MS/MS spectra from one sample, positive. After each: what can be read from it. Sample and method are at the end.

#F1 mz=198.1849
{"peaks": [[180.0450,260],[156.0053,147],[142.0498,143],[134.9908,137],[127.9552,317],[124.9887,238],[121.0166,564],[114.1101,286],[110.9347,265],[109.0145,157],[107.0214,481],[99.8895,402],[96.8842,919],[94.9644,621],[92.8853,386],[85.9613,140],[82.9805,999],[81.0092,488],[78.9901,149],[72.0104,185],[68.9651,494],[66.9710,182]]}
No confident match or formula. The spectrum may be mixed. Eluted at 3617 s. CE 35.

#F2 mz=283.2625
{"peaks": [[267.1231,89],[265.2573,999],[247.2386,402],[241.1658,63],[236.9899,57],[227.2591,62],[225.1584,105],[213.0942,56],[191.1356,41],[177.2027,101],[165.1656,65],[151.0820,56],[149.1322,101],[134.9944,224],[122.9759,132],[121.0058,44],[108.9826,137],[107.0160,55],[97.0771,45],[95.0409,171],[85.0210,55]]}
Ion formula probably C18H35O2+. Some main peaks are unassigned, so the spectrum may be mixed. Eluted at 3611 s. CE 35.

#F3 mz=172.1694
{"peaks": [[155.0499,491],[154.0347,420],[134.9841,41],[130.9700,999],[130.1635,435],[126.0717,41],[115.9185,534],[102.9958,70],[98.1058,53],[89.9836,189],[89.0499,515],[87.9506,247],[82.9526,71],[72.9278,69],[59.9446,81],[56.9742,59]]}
Ion formula probably C10H22NO+. This scan alone may not settle the call. Some main peaks are unassigned, so the spectrum may be mixed. Eluted at 3593 s. CE 35.

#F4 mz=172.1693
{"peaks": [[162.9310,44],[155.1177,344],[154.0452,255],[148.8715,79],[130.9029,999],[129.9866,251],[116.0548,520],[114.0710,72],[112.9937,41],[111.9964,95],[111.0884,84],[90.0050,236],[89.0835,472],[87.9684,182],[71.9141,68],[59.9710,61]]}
Ion formula probably C10H22NO+. This scan alone may not settle the call. Some main peaks are unassigned, so the spectrum may be mixed. The spectrum may be mixed. Eluted at 3654 s. CE 35.

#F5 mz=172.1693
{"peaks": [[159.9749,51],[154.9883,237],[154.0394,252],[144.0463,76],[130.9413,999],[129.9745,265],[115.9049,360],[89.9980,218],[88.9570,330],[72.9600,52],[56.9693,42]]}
Ion formula probably C10H22NO+. This scan alone may not settle the call. Some main peaks are unassigned, so the spectrum may be mixed. The spectrum may be mixed. Eluted at 3627 s. CE 35.

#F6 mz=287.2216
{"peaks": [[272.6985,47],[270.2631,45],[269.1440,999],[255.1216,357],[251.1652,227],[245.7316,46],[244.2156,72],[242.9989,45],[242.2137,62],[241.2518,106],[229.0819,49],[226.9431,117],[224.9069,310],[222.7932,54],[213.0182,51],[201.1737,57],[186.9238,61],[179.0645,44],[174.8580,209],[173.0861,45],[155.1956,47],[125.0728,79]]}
Ion formula probably C16H31O4+. Some main peaks are unassigned, so the spectrum may be mixed. Eluted at 3642 s. CE 35.

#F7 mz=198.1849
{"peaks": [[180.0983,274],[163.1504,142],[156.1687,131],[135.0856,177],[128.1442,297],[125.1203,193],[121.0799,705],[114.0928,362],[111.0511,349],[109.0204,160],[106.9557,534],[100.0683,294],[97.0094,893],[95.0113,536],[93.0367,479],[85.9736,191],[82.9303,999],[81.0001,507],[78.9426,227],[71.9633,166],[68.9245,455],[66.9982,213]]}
Ion formula probably C12H24NO+. Some main peaks are unassigned, so the spectrum may be mixed. Eluted at 3645 s. CE 35.

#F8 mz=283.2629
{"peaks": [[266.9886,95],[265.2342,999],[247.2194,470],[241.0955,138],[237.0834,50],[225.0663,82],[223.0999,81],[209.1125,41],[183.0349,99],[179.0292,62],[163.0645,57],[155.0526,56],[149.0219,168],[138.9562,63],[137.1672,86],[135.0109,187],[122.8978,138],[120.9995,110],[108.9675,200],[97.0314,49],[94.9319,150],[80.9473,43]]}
Ion formula probably C18H35O2+. Some main peaks are unassigned, so the spectrum may be mixed. Eluted at 3588 s. CE 35.

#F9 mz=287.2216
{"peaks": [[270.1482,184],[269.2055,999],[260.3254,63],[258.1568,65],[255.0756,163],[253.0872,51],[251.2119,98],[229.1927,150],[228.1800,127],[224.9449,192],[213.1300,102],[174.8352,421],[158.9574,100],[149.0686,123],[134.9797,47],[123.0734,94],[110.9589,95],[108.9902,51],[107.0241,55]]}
Ion formula probably C16H31O4+. Some main peaks are unassigned, so the spectrum may be mixed. Eluted at 3615 s. CE 35.

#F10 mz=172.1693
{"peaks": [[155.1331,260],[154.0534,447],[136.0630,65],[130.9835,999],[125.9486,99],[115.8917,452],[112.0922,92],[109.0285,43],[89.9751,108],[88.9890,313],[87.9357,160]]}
Ion formula probably C10H22NO+. Some main peaks are unassigned, so the spectrum may be mixed. Eluted at 3599 s. CE 35.

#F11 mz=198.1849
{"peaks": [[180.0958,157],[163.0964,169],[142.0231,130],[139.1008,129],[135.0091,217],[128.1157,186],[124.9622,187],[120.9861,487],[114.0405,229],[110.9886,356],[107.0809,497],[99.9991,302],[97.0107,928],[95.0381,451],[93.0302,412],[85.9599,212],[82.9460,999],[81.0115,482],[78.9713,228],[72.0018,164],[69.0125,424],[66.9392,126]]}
Ion formula probably C12H24NO+. Some main peaks are unassigned, so the spectrum may be mixed. The spectrum may be mixed. Eluted at 3595 s. CE 35.

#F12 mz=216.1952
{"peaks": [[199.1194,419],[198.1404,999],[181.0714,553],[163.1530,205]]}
Ion formula probably C12H26NO2+. This scan alone may not settle the call. Some main peaks are unassigned, so the spectrum may be mixed. The spectrum may be mixed. Eluted at 3578 s. CE 35.

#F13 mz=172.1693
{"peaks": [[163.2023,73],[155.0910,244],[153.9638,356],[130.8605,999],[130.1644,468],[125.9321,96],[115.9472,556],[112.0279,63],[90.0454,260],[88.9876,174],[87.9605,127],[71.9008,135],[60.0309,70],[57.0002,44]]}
Ion formula probably C10H22NO+. Some main peaks are unassigned, so the spectrum may be mixed. The spectrum may be mixed. Eluted at 3620 s. CE 35.

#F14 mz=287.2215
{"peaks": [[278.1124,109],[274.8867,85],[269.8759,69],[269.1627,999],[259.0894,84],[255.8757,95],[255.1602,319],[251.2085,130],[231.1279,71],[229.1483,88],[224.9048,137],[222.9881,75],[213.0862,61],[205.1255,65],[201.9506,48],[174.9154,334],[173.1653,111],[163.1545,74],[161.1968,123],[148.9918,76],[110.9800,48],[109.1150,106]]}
Ion formula probably C16H31O4+. Some main peaks are unassigned, so the spectrum may be mixed. Eluted at 3593 s. CE 35.

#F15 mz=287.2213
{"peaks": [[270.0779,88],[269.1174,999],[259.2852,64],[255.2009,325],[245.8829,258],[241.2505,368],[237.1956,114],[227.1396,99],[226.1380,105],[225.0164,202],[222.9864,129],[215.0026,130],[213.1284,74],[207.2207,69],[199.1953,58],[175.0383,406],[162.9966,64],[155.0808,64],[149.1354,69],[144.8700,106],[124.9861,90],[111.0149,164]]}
Ion formula probably C16H31O4+. Some main peaks are unassigned, so the spectrum may be mixed. Eluted at 3640 s. CE 35.

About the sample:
Mass spectrometer: LTQ-FT (Thermo Fisher Scientific)
Sample: a blank or control run
Study: LC-MS analysis of parsley
